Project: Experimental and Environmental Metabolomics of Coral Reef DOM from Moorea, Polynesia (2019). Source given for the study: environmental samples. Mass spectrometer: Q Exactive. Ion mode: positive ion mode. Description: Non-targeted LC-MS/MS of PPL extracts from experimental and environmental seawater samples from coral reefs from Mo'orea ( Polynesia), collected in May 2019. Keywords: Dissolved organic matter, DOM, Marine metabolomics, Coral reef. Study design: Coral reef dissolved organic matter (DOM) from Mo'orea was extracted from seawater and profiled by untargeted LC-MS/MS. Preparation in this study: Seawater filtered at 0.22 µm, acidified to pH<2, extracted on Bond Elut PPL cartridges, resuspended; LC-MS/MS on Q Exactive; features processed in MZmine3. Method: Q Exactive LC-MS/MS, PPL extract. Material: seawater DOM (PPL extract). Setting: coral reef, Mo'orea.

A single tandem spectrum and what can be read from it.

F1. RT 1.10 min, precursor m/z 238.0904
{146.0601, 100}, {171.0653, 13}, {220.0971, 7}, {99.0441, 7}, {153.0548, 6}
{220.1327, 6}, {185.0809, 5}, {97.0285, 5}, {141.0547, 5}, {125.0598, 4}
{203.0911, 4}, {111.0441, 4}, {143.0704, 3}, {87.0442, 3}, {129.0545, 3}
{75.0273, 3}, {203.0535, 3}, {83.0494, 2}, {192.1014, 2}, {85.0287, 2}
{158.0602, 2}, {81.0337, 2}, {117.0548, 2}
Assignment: The ion is C11H13N2O4+. What was isolated is the M+1 isotope of that ion. Estimated probability 0.96.
